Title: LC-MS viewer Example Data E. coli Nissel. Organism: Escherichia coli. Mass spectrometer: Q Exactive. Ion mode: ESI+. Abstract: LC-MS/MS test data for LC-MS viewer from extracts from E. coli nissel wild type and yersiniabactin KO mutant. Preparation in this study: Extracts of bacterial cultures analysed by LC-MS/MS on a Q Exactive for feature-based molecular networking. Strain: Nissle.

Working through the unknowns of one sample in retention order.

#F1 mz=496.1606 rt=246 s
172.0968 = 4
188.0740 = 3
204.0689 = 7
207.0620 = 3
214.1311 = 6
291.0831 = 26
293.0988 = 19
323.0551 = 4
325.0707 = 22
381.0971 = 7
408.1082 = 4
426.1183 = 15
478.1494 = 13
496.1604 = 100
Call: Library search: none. Formula: undetermined. Mass differences fit H2O to 478.1494.

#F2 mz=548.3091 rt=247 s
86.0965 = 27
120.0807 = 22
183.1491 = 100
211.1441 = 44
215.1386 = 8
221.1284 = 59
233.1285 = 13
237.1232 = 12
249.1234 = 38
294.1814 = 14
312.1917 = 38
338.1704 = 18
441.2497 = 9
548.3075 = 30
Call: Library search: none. Formula: undetermined. Small ions: 120.0807 C8H10N+, 86.0965 C5H12N+. Commonly read as 120.0807 (phenylalanine immonium), 86.0965 (leucine or isoleucine immonium), though other structures fit.

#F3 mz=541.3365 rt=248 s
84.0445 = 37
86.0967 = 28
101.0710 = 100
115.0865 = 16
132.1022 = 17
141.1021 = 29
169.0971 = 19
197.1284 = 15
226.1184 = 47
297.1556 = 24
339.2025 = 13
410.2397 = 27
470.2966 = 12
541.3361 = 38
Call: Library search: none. Formula: undetermined. Small ions: 132.1022 C6H14NO2+, 115.0865 C5H11N2O+, 101.0710 C4H9N2O+, 86.0967 C5H12N+, 84.0445 C4H6NO+. Commonly read as 86.0967 (leucine or isoleucine immonium), 84.0445 (glutamate or glutamine fragment), though other structures fit.

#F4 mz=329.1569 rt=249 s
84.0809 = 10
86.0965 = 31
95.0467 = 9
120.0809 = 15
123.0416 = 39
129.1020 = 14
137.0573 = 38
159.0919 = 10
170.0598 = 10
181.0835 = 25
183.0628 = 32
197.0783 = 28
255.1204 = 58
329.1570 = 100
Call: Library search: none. Formula: undetermined. Small ions: 159.0919 C10H11N2+, 120.0809 C8H10N+, 86.0965 C5H12N+, 84.0809 C5H10N+. Commonly read as 159.0919 (tryptophan immonium), 120.0809 (phenylalanine immonium), 86.0965 (leucine or isoleucine immonium), though other structures fit.

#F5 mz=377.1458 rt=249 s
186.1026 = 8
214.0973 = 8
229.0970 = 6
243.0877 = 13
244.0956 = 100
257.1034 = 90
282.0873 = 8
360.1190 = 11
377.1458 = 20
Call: Likely Riboflavin, Cc1cc2nc3c(=O)[nH]c(=O)nc-3n(CC(O)C(O)C(O)CO)c2cc1C (C17H20N4O6, [M+H]+). Class: Pteridines and derivatives.
Structure candidates for C17H20N4O6 [M+H]+, most likely first: 0.81 Riboflavin, Cc1cc2nc3c(=O)[nH]c(=O)nc-3n(CC(O)C(O)C(O)CO)c2cc1C | 0.19 other
Fragment ions: 186.1026 C11H12N3+ | 214.0973 C12H12N3O+ | 229.0970 C13H13N2O2+ | 243.0877 C12H11N4O2+ (*n1c2nc(=O)[nH]c(=O)c-2nc2cc(C)c(C)cc21) | 244.0956 C12H12N4O2+• | 257.1034 C13H13N4O2+ (*Cn1c2nc(=O)[nH]c(=O)c-2nc2cc(C)c(C)cc21) | 282.0873 C15H12N3O3+ (loss of C2H9NO3) | 360.1190 C17H18N3O6+ (loss of NH3) | 377.1458 precursor

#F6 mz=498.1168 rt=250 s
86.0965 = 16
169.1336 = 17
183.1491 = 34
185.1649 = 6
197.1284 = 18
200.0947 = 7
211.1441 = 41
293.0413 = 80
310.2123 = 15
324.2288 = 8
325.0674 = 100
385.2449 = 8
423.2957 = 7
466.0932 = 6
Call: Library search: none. Formula: undetermined. Small ions: 169.1336 C9H17N2O+, 86.0965 C5H12N+. Commonly read as 86.0965 (leucine or isoleucine immonium), though other structures fit.

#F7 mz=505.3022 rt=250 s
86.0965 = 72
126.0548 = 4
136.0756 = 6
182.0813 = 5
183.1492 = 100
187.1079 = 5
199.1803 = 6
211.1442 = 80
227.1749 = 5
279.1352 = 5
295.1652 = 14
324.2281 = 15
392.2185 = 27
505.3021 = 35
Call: Tentatively Neuromedin N (1-4), CCC(C)C(N)C(=O)N1CCCC1C(=O)NC(Cc1ccc(O)cc1)C(=O)NC(C(=O)O)C(C)CC or a related isomer (C26H40N4O6, [M+H]+). Class: Polypeptides.
Fragment ions: 86.0965 C5H12N+ | 126.0548 C6H8NO2+ | 136.0756 C8H10NO+ | 182.0813 C9H12NO3+ | 183.1492 C10H19N2O+ | 187.1079 C8H15N2O3+ | 199.1803 C11H23N2O+ | 211.1442 C11H19N2O2+ | 227.1749 C12H23N2O2+ | 279.1352 C14H19N2O4+ | 295.1652 C15H23N2O4+ | 324.2281 C17H30N3O3+ | 392.2185 C20H30N3O5+ | 505.3021 precursor

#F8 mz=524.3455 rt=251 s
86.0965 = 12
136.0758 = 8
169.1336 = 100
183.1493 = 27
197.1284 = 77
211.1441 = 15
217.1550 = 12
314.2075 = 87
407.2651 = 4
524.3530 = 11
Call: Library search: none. Candidate ion formulas, none certain: C26H46N5O6+, score 0.09. Small ions: 169.1336 C9H17N2O+, 136.0758 C8H10NO+, 86.0965 C5H12N+.

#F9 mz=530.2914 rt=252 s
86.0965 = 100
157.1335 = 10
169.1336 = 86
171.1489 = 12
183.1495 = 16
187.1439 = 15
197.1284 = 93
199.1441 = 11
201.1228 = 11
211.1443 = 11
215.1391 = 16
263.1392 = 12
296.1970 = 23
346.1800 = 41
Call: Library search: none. Formula: undetermined. Small ions: 169.1336 C9H17N2O+, 157.1335 C8H17N2O+, 86.0965 C5H12N+. Commonly read as 86.0965 (leucine or isoleucine immonium), though other structures fit.

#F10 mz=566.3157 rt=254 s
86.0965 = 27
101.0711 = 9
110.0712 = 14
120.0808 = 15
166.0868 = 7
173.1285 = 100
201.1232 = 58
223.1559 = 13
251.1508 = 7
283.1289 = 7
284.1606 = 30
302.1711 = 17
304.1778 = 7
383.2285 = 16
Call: Likely formula C27H43N5O8 ([M+H]+, ion C27H44N5O8+). This scan alone may not settle the call.
Fragment ions: 86.0965 C5H12N+ | 101.0711 C4H9N2O+ | 110.0712 C5H8N3+ | 120.0808 C8H10N+ | 166.0868 C9H12NO2+ | 173.1285 C8H17N2O2+ | 201.1232 C9H17N2O3+ | 223.1559 C11H19N4O+ | 251.1508 C12H19N4O2+ | 283.1289 C13H19N2O5+ | 284.1606 C13H22N3O4+ | 302.1711 C13H24N3O5+ | 304.1778 C15H22N5O2+ | 383.2285 C18H31N4O5+

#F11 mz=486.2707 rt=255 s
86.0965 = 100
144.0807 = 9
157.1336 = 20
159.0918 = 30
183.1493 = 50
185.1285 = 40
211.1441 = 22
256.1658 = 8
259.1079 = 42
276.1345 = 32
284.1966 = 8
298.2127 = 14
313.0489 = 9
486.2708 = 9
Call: Likely formula C25H35N5O5 ([M+H]+, ion C25H36N5O5+).
Fragment ions: 86.0965 C5H12N+ | 144.0807 C10H10N+ | 157.1336 C8H17N2O+ | 159.0918 C10H11N2+ | 183.1493 C10H19N2O+ | 185.1285 C9H17N2O2+ | 211.1441 C11H19N2O2+ | 256.1658 C12H22N3O3+ | 259.1079 C14H15N2O3+ | 276.1345 C14H18N3O3+ | 284.1966 C14H26N3O3+ | 298.2127 C15H28N3O3+ | 486.2708 precursor

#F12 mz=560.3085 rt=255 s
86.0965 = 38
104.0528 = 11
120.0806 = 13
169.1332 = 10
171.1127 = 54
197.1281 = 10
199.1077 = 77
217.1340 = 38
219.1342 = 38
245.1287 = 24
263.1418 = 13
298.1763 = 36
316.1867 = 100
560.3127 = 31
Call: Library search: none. Formula: undetermined. Small ions: 120.0806 C8H10N+, 86.0965 C5H12N+. Commonly read as 86.0965 (leucine or isoleucine immonium), though other structures fit.

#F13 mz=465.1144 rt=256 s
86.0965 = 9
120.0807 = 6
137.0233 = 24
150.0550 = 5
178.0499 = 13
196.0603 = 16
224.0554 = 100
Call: [M+H]+ of C20H20N2O11; best candidate, uncertain: 2,3-dihydroxy-N-benzoylserine dimer, O=C(NC(COC(=O)C(CO)NC(=O)c1cccc(O)c1O)C(=O)O)c1cccc(O)c1O.
Structure candidates for C20H20N2O11 [M+H]+, most likely first: 0.57 2,3-dihydroxy-N-benzoylserine dimer, O=C(NC(COC(=O)C(CO)NC(=O)c1cccc(O)c1O)C(=O)O)c1cccc(O)c1O | 0.43 other
Fragment ions: 86.0965 C5H12N+ | 120.0807 C8H10N+ | 137.0233 C7H5O3+ | 150.0550 C8H8NO2+ | 178.0499 C9H8NO3+ | 196.0603 C9H10NO4+ | 224.0554 C10H10NO5+

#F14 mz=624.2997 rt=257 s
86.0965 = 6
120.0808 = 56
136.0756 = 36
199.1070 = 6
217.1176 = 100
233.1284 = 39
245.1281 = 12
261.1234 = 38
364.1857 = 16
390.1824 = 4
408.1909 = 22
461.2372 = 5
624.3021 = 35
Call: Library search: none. Formula: undetermined. Small ions: 136.0756 C8H10NO+, 120.0808 C8H10N+, 86.0965 C5H12N+. Commonly read as 136.0756 (tyrosine immonium), 120.0808 (phenylalanine immonium), though other structures fit.

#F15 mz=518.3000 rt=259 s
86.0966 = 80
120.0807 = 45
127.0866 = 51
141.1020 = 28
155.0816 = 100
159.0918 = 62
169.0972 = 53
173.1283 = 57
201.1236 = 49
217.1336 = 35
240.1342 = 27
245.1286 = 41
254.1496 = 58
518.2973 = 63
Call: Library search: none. Formula: undetermined. Small ions: 169.0972 C8H13N2O2+, 159.0918 C10H11N2+, 155.0816 C7H11N2O2+, 127.0866 C6H11N2O+, 120.0807 C8H10N+, 86.0966 C5H12N+. Commonly read as 159.0918 (tryptophan immonium), 120.0807 (phenylalanine immonium), 86.0966 (leucine or isoleucine immonium), though other structures fit.
